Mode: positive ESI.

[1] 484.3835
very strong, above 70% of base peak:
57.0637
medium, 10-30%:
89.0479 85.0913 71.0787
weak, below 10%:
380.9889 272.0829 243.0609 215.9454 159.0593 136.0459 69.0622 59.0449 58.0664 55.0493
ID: Ion formula probably C24H54NO8+. A better scan would help confirm this. Much of the strong signal is not assigned to this ion. Retention time: 143 s.

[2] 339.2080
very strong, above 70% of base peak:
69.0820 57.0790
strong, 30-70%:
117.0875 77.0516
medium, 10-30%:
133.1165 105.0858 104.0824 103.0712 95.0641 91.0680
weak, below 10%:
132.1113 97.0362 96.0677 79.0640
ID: Ion formula probably C21H27N2O2+. A better scan would help confirm this. Much of the strong signal is not assigned to this ion. Retention time: 155 s.

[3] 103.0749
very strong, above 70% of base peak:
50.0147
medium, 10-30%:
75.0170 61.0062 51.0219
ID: C5H11O2+; most likely C5H10O2 as [M+H]+. No structure assigned. Retention time: 136 s.

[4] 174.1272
very strong, above 70% of base peak:
77.0380 [C6H5+] 51.0223 [C4H3+]
strong, 30-70%:
115.0546 [C9H7+] 91.0535 [C7H7+] 89.0374 [C7H5+] 65.0365
medium, 10-30%:
130.0607 117.0540 103.0527 [C8H7+] 102.0435 90.0472 75.0212 73.0065 53.0372 [C4H5+]
ID: Tentatively 2,2,4-Trimethyl-1,2-dihydroquinoline, CC1=CC(C)(C)Nc2ccccc21 (C12H15N, [M+H]+). Retention time: 150 s.
Ranked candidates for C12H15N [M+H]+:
2,2,4-Trimethyl-1,2-dihydroquinoline, CC1=CC(C)(C)Nc2ccccc21 (0.55)
none of these (0.45)

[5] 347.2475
very strong, above 70% of base peak:
158.0952 [C11H12N+] 144.0786
strong, 30-70%:
143.0719 118.0647 [C8H8N+] 117.0560 91.0535 [C7H7+]
medium, 10-30%:
287.1469 159.1016 157.0880 145.0881 132.0805 [C9H10N+] 131.0704 130.0650 [C9H8N+] 106.0631 [C7H8N+]
ID: Ion formula probably C24H31N2+. Retention time: 166 s.
Ranked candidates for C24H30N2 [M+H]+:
CC1=CC(C)(C)Nc2ccc(C3(C)CC(C)(C)Nc4ccccc43)cc21 (0.16)
none of these (0.84)

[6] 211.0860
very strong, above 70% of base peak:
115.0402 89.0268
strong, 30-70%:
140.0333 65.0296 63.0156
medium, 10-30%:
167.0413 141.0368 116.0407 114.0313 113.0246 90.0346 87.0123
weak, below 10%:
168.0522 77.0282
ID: Ion formula probably C13H11N2O+. A better scan would help confirm this. Much of the strong signal is not assigned to this ion. Retention time: 118 s.

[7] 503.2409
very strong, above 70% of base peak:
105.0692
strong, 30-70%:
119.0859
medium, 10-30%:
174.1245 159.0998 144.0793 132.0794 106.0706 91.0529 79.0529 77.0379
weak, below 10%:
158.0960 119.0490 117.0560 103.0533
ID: By mass alone: 158.0960 C11H12N+, 119.0859 C9H11+. No confident formula. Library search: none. Retention time: 165 s.

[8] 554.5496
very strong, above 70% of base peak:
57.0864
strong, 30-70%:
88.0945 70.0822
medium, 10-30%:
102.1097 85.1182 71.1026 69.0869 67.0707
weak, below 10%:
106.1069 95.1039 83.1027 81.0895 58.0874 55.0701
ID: Ion formula probably C35H72NO3+. A better scan would help confirm this. Much of the strong signal is not assigned to this ion. Retention time: 154 s.

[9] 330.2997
very strong, above 70% of base peak:
87.0440 [C4H7O2+]
medium, 10-30%:
87.0647 70.0640 58.0642 57.0685 [C4H9+]
weak, below 10%:
297.1219 291.0913 131.0314 115.0493 88.0733 81.0240 68.0476 55.0534 [C4H7+] 53.0368 [C4H5+]
ID: Ion formula probably C19H40NO3+. Retention time: 135 s.

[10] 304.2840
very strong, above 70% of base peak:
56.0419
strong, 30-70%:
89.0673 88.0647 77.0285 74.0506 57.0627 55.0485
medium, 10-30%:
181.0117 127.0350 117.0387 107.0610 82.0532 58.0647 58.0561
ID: Ion formula probably C17H38NO3+. This ion alone may not settle the call. Much of the strong signal is not assigned to this ion. Retention time: 128 s.

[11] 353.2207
very strong, above 70% of base peak:
208.0969 93.0569
strong, 30-70%:
192.0799 [C14H10N+] 180.0786 [C13H10N+] 130.0643 [C9H8N+] 115.0512 [C4H7N2O2+] 79.0532 [C6H7+]
medium, 10-30%:
193.0885 167.0723 120.0770 106.0636 [C7H8N+] 91.0504 [C2H7N2O2+] 80.0488 [C5H6N+] 77.0379 [C6H5+]
ID: Ion formula probably C22H29N2O2+. A better scan would help confirm this. Retention time: 134 s.

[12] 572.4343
very strong, above 70% of base peak:
57.0686 [C4H9+]
strong, 30-70%:
89.0591 [C4H9O2+] 71.0851 [C5H11+]
medium, 10-30%:
527.4835 55.0527 [C4H7+]
weak, below 10%:
430.1949 159.1144 102.1282 88.0463 83.0872 73.0648 [C4H9O+] 60.0430 59.0505 [C3H7O+] 58.0759
ID: Tentatively CCCCCCCCCCOCCOCCOCCOCCOCCOCCOCCOCCOCCO or a related isomer (C28H58O10, [M+NH4]+). Likely class: Organooxygen compounds. Retention time: 141 s.
Ranked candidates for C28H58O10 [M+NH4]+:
CCCCCCCCCCOCCOCCOCCOCCOCCOCCOCCOCCOCCO (0.56)
none of these (0.44)

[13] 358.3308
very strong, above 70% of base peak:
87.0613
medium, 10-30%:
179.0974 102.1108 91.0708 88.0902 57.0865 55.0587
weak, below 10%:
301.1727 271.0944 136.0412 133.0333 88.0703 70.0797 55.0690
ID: Ion formula probably C21H44NO3+. A better scan would help confirm this. Much of the strong signal is not assigned to this ion. Retention time: 154 s.

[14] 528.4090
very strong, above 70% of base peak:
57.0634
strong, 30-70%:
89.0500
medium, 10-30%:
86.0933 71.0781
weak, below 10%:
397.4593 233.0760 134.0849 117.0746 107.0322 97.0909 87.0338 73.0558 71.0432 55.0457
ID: Ion formula probably C26H58NO9+. A better scan would help confirm this. Much of the strong signal is not assigned to this ion. Retention time: 142 s.

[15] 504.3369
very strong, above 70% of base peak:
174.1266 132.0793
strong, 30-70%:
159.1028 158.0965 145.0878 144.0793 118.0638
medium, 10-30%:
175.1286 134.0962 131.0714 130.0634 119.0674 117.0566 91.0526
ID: By mass alone: 158.0965 C11H12N+, 134.0962 C9H12N+. No confident formula. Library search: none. Retention time: 167 s.

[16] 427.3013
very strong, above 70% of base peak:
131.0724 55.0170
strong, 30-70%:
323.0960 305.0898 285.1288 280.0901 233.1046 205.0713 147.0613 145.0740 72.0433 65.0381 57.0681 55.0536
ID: By mass alone: 72.0433 C3H6NO+, 57.0681 C4H9+, 55.0536 C4H7+, 55.0170 C3H3O+. No confident formula. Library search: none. Retention time: 160 s.

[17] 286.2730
very strong, above 70% of base peak:
87.0427 [C4H7O2+]
strong, 30-70%:
215.0541 59.0638 57.0688 [C4H9+] 55.0534 [C4H7+]
medium, 10-30%:
242.7561 175.0486 165.0779 164.0188 101.0362 60.0428 [C2H6NO+] 58.0665 [C3H8N+]
weak, below 10%:
257.0984 80.0458
ID: Ion formula probably C17H36NO2+. Retention time: 138 s.
Ranked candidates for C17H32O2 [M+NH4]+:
tridecyl 2-methylprop-2-enoate, C=C(C)C(=O)OCCCCCCCCCCCCC (0.12)
none of these (0.88)

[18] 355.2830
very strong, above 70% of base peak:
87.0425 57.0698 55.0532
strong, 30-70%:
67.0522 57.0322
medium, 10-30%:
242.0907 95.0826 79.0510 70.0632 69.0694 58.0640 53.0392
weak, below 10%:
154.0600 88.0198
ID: By mass alone: 87.0425 C4H7O2+, 69.0694 C5H9+, 58.0640 C3H8N+, 57.0698 C4H9+, 57.0322 C3H5O+, 55.0532 C4H7+, 53.0392 C4H5+. No confident formula. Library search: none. Retention time: 151 s.

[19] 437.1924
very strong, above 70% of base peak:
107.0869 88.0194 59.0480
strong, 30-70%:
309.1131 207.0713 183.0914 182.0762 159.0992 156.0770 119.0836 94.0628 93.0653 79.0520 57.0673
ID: Ion formula probably C24H30NaO6+. A better scan would help confirm this. Retention time: 140 s.

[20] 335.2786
very strong, above 70% of base peak:
57.0709 [C4H9+]
strong, 30-70%:
67.0532 [C5H7+]
medium, 10-30%:
308.0832 263.0944 93.0688 [C7H9+] 91.0489 72.9943 69.0693 [C5H9+] 55.0531 [C4H7+]
weak, below 10%:
232.1063 102.0340 69.0807
ID: C18H39O5+; most likely C18H38O5 as [M+H]+. No structure assigned. Likely class: Organooxygen compounds. A better scan would help confirm this. Retention time: 145 s.
Ranked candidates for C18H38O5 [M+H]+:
2-[2-[2-(2-decoxyethoxy)ethoxy]ethoxy]ethanol, CCCCCCCCCCOCCOCCOCCOCCO (0.42)
2-[2-[2-[2-(3-methylnonoxy)ethoxy]ethoxy]ethoxy]ethanol, CCCCCCC(C)CCOCCOCCOCCOCCO (0.05)
none of these (0.53)

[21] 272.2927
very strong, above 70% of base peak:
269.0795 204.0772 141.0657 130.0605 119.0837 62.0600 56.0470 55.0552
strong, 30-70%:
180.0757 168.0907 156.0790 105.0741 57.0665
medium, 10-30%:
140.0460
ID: Ion formula probably C17H38NO+. A better scan would help confirm this. Much of the strong signal is not assigned to this ion. Retention time: 141 s.

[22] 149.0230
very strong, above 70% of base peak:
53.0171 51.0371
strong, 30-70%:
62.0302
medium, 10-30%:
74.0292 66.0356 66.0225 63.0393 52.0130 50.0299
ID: Ion formula probably C8H5O3+. A better scan would help confirm this. Much of the strong signal is not assigned to this ion. Retention time: 154 s.

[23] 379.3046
very strong, above 70% of base peak:
57.0687 [C4H9+]
medium, 10-30%:
116.0587 82.0624 81.0551 59.0482 [C3H7O+] 55.0540 [C4H7+]
weak, below 10%:
221.1139 204.0545 156.0220 115.0514 67.0546 [C5H7+]
ID: Ion formula probably C20H43O6+. This ion alone may not settle the call. Retention time: 145 s.

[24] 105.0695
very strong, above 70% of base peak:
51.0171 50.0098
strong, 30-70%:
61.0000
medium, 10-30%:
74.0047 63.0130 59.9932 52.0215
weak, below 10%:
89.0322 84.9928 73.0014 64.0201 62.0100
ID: The ion is C8H9+. Much of the strong signal is not assigned to this ion. Retention time: 119 s.

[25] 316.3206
very strong, above 70% of base peak:
57.0693 [C4H9+]
strong, 30-70%:
70.0654 [C4H8N+]
medium, 10-30%:
153.0723 146.0974 106.0832 105.0706 93.0682 [C7H9+] 92.0509 69.0556 68.0507 [C4H6N+] 60.0472 55.0538 [C4H7+] 54.0393 53.0369 [C4H5+]
ID: C19H42NO2+; most likely C19H41NO2 as [M+H]+. No structure assigned. Retention time: 138 s.
Ranked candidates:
2-[2-hydroxyethyl(pentadecyl)amino]ethanol, CCCCCCCCCCCCCCCN(CCO)CCO as [M+H]+ (0.35)
FA 19:0, CCCCCCCCCCCCCCCCCCC(=O)O as [M+NH4]+ (0.07)
Methyl stearate, CCCCCCCCCCCCCCCCCC(=O)OC as [M+NH4]+ (0.06)
none of these (0.52)

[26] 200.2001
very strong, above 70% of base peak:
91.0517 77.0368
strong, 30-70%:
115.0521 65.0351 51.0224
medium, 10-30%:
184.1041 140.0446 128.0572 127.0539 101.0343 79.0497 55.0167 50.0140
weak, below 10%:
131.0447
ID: Ion formula probably C12H26NO+. Much of the strong signal is not assigned to this ion. Retention time: 149 s.

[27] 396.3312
very strong, above 70% of base peak:
57.0688 [C4H9+]
medium, 10-30%:
89.0579 [C4H9O2+] 58.0732
weak, below 10%:
370.8364 105.0705 91.0538 89.0954 87.0447 85.1006 [C6H13+] 77.0370 [C6H5+] 69.0347 [C4H5O+] 57.8991 55.0521
ID: C20H46NO6+; most likely C20H42O6 as [M+NH4]+. No structure assigned. Likely class: Organooxygen compounds. Retention time: 145 s.
Ranked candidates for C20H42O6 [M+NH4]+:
2-[2-[2-[2-(2-decoxyethoxy)ethoxy]ethoxy]ethoxy]ethanol, CCCCCCCCCCOCCOCCOCCOCCOCCO (0.10)
none of these (0.90)

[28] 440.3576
very strong, above 70% of base peak:
57.0683 [C4H9+]
medium, 10-30%:
194.0733 89.0608 [C4H9O2+] 69.0354 57.0431 55.0530 [C4H7+]
weak, below 10%:
342.3325 308.0866 132.0443 118.0865 105.0717 85.0983 78.0438 71.0865 [C5H11+]
ID: C22H50NO7+; most likely C22H46O7 as [M+NH4]+. No structure assigned. Likely class: Organooxygen compounds. Retention time: 145 s.
Ranked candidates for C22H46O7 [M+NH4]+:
CCCCCCCCCCOCCOCCOCCOCCOCCOCCO (0.50)
none of these (0.50)

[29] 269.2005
very strong, above 70% of base peak:
80.0486 [C5H6N+]
strong, 30-70%:
107.0600 [C6H7N2+] 77.0378 [C6H5+ phenyl]
medium, 10-30%:
167.0700 166.0629 108.0621 93.0566 81.0527 65.0382 [C5H5+] 51.0220 [C4H3+]
weak, below 10%:
168.0741 140.0518 92.0534 66.0439
ID: [M+H]+ of C18H24N2, probably 6PPD, CC(C)CC(C)Nc1ccc(Nc2ccccc2)cc1. Likely class: Organonitrogen compounds. Retention time: 114 s.
Ranked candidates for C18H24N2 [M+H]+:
6PPD, CC(C)CC(C)Nc1ccc(Nc2ccccc2)cc1 (0.86)
4-N-hexan-2-yl-1-N-phenylbenzene-1,4-diamine, CCCCC(C)Nc1ccc(Nc2ccccc2)cc1 (0.04)
none of these (0.10)

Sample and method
Organism: Antarctic bacteria
MS platform: Agilent QTOF
Preparation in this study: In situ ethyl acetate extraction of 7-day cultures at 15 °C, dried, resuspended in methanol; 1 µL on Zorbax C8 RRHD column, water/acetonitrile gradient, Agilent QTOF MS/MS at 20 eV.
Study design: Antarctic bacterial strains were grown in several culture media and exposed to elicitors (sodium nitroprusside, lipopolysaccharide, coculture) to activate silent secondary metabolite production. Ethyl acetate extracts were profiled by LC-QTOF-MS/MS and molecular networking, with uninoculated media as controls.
Sample: medium: M2
Project: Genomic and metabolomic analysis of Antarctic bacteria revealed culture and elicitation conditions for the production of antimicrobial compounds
Keywords: Metabolome, Antarctic, Bacteria
